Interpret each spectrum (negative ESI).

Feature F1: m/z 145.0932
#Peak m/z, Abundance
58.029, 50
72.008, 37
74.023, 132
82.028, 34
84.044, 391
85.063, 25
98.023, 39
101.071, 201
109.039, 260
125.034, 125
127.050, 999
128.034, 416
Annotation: No formula scored well. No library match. The spectrum may be mixed. Retention 8.5 min. Collision energy 30.

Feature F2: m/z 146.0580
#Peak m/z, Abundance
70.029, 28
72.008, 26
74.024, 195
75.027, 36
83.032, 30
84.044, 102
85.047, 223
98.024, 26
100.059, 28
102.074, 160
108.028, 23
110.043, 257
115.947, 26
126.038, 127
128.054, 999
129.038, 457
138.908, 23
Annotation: Small ions: 84.044 C4H6NO-. No formula scored well. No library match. The spectrum may be mixed. Retention 8.5 min. Collision energy 30.

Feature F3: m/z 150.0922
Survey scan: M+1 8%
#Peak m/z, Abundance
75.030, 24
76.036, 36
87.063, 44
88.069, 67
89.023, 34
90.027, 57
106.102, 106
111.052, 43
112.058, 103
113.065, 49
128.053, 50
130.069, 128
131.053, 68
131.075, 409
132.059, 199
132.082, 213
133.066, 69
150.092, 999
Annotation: Precursor loses CO2 to 106.102. Small ions: 132.082 C9H10N-. No formula scored well. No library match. Retention 8.5 min. Collision energy 30.

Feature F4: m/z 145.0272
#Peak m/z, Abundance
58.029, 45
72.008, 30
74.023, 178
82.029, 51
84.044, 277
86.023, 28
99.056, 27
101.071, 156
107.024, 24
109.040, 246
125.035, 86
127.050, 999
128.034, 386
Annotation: Small ions: 84.044 C4H6NO-. No formula scored well. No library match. The spectrum may be mixed. Retention 8.5 min. Collision energy 30.

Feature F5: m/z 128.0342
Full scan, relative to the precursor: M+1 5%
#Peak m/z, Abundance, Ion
82.029, 16, C4H4NO- (loss of CH2O2)
84.044, 11, C4H6NO- (loss of CO2)
128.034, 999, precursor
Annotation: Ion formula C5H6NO3-; adduct and structure open. Likely class: Carboxylic acids and derivatives. Confidence 1.00. Retention 8.5 min. Collision energy 30.

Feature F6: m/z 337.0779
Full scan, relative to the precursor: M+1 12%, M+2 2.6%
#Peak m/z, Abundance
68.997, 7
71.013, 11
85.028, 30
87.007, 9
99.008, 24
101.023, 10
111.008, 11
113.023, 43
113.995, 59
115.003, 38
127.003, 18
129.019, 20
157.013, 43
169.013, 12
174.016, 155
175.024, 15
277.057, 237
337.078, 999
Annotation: Precursor loses C6H12O6 to 157.013. Small ions: 127.003 C5H3O4-, 115.003 C4H3O4-, 113.023 C5H5O3-, 99.008 C4H3O3-. Ranked ion formulas (unconfirmed): C13H13N4O7-, score 0.15. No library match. Retention 8.5 min. Collision energy 30.

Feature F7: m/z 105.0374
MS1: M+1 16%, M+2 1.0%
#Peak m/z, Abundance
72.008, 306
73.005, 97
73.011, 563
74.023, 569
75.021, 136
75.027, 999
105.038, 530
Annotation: Precursor loses CH2O to 75.027, CH4O to 73.011. No formula scored well. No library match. Retention 8.5 min. Collision energy 30.

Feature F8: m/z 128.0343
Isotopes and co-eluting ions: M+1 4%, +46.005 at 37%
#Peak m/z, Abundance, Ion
50.957, 13, 
82.029, 14, C4H4NO- (loss of CH2O2)
128.034, 999, precursor
Annotation: Ion formula C5H6NO3-; adduct and structure open. Likely class: Carboxylic acids and derivatives. A better scan would help confirm this. Confidence 0.96. Retention 8.6 min. Collision energy 30.

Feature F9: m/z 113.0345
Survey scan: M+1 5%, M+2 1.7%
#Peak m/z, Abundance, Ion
70.029, 59, C3H4NO- (loss of HNCO)
71.024, 12, C2H3N2O- (loss of C2H2O)
79.902, 8, 
85.039, 13, C3H5N2O- (loss of CO)
86.024, 13, C3H4NO2- (loss of HCN)
92.058, 10, 
95.024, 297, C4H3N2O- (loss of H2O)
96.008, 224, C4H2NO2- (loss of NH3)
97.016, 53, 
113.035, 999, precursor
Annotation: Ion C4H5N2O2-, likely [M-H]- of C4H6N2O2; structure open. Confidence 0.88. Retention 8.6 min. Collision energy 30.
Chance of each structure for C4H6N2O2 [M-H]-: 0.14 3-amino-5-hydroxy-3,4-dihydropyrrol-2-one, NC1CC(O)=NC1=O | 0.05 1,6-dihydropyrimidine-2,6-diol, OC1=NC=CC(O)N1 | 0.04 2,5-Diketopiperazine, OC1=NCC(O)=NC1 | 0.77 other

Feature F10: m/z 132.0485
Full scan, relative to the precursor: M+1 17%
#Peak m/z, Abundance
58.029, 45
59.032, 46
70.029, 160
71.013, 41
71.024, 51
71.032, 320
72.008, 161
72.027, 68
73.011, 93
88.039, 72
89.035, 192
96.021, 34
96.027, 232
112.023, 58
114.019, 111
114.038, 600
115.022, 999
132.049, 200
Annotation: Precursor loses NH3 to 115.022, 2 H2O to 96.027. Small ions: 70.029 C3H4NO-. No formula scored well. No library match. Retention 8.6 min. Collision energy 30.

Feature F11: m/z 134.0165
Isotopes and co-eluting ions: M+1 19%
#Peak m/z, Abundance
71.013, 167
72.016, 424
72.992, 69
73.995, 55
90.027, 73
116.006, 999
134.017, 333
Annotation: Precursor loses H2O to 116.006. No formula scored well. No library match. Retention 8.6 min. Collision energy 30.

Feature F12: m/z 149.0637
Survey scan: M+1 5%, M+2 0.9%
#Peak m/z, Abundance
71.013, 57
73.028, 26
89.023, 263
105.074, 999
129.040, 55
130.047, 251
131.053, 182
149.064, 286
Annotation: Precursor loses CO2 to 105.074. Ranked ion formulas (unconfirmed): C6H13O2S-, score 0.71. The first would be C6H14O2S as [M-H]-. Assuming C6H13O2S-: fragment formulas: 131.053 C6H11OS-, 105.074 C5H13S-, 71.013 C3H3O2-. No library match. Retention 8.6 min. Collision energy 30.

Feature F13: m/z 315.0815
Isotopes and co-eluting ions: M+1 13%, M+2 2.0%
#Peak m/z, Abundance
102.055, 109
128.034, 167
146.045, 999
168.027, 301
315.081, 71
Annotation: Small ions: 128.034 C5H6NO3-, 102.055 C4H8NO2-. Ranked ion formulas (unconfirmed): C12H15N2O8-, score 0.32. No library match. Retention 8.6 min. Collision energy 30.

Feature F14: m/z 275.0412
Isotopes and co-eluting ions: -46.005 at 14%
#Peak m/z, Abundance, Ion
85.028, 43, C4H5O2-
101.023, 23, 
113.023, 20, 
125.023, 53, C6H5O3-
127.003, 31, 
129.018, 46, C5H5O4-
135.008, 23, 
143.034, 35, 
151.003, 91, 
151.039, 22, 
153.018, 44, C7H5O4-
165.019, 25, 
167.034, 30, 
169.013, 49, C7H5O5-
178.998, 999, 
195.029, 72, C9H7O5- (loss of CH4O4)
239.019, 57, C10H7O7- (loss of 2 H2O)
275.041, 314, precursor
Annotation: Ion formula probably C10H11O9-. Confidence 0.66. Retention 8.7 min. Collision energy 30.

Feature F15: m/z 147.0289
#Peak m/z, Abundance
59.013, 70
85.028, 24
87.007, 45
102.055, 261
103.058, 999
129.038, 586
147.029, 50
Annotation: Ion formula C5H7O5-; adduct and structure open. Much of the strong signal is not assigned to this ion. The spectrum may be mixed. Retention 8.7 min. Collision energy 30.

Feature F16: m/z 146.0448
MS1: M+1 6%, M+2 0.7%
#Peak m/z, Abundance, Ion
52.077, 21, 
53.946, 21, 
73.087, 21, 
102.055, 999, C4H8NO2- (loss of CO2)
128.034, 417, C5H6NO3- (loss of H2O)
146.045, 276, precursor
Annotation: Ion formula C5H8NO4-; adduct and structure open. A better scan would help confirm this. Confidence 0.97. Retention 8.7 min. Collision energy 30.

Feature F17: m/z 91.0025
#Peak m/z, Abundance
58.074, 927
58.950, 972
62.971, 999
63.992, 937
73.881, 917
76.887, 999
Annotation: Likely inorganic or metal-containing ion. Confidence 0.65. Retention 8.7 min. Collision energy 30.

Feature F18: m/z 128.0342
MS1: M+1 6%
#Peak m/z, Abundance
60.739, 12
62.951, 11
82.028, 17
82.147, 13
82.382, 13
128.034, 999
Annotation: Ion formula C5H6NO3-; adduct and structure open. Retention 8.7 min. Collision energy 30.

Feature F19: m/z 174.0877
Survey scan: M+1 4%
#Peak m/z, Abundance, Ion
131.082, 999, C5H11N2O2- (loss of HNCO)
Annotation: Likely Citrulline, NC(=O)NCCCC(N)C(=O)O (C6H13N3O3, [M-H]-). Likely class: Carboxylic acids and derivatives. Confidence 0.78. Retention 8.7 min. Collision energy 30.
Chance of each structure for C6H13N3O3 [M-H]-: 0.78 Citrulline, NC(=O)NCCCC(N)C(=O)O | 0.22 other

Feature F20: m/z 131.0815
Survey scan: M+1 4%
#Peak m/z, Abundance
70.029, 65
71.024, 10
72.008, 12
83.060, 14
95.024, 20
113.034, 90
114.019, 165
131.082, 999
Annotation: Ion formula C5H11N2O2-; adduct and structure open. Retention 8.7 min. Collision energy 30.

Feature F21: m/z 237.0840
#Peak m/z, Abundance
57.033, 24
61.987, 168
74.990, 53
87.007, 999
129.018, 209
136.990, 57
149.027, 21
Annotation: Small ions: 87.007 C3H3O3-. Ranked ion formulas (unconfirmed): C6H13N4O6-, score 0.82. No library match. The spectrum may be mixed. Retention 8.7 min. Collision energy 30.

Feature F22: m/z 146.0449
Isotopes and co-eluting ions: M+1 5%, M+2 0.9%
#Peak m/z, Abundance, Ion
85.591, 23, 
102.055, 999, C4H8NO2- (loss of CO2)
117.322, 21, 
128.034, 464, C5H6NO3- (loss of H2O)
146.045, 240, precursor
Annotation: Likely glutamic acid, NC(CCC(=O)O)C(=O)O or a close isomer (C5H9NO4, [M-H]-). Likely class: Carboxylic acids and derivatives. Confidence 0.85. Retention 8.7 min. Collision energy 30.
Chance of each structure for C5H9NO4 [M-H]-: 0.48 glutamic acid, NC(CCC(=O)O)C(=O)O | 0.52 other

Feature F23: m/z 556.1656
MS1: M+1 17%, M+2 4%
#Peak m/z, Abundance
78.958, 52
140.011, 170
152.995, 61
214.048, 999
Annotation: Ranked ion formulas (unconfirmed): C17H35NO17P-, score 0.42; C28H32NO7P2-, score 0.09. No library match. Retention 8.7 min. Collision energy 30.

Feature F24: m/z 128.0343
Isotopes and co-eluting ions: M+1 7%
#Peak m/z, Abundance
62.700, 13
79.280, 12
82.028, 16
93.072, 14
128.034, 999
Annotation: Ion formula probably C5H6NO3-. A better scan would help confirm this. Retention 8.8 min. Collision energy 30.

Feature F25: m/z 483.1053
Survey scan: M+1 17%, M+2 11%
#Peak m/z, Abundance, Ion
74.023, 90, C2H4NO2-
86.024, 40, 
99.055, 60, C4H7N2O-
128.034, 354, C5H6NO3-
143.045, 592, C5H7N2O3-
146.045, 49, C5H8NO4-
153.066, 37, 
160.007, 180, C5H6NO3S-
166.098, 28, 
167.046, 48, C7H7N2O3-
177.033, 68, 
179.046, 150, C8H7N2O3-
185.057, 29, 
210.088, 169, 
254.078, 184, 
272.089, 273, 
288.067, 81, 
306.077, 999, 
Annotation: Ion formula probably C16H27N4O7S3-. Confidence 0.57. Retention 8.8 min. Collision energy 30.
Chance of each structure for C16H28N4O7S3 [M-H]-: 0.49 Sulforaphane-glutathione, C[S+]([O-])CCCCN=C(S)SCC(NC(=O)CCC(N)C(=O)O)C(=O)NCC(=O)O | 0.51 other

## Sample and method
Organism or sample type: Arabidopsis thaliana
Instrument: Thermo Q Exactive HF hybrid Orbitrap
Sample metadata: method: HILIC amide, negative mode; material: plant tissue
Data set: Arabidopsis Nit1 knockout metabolomics
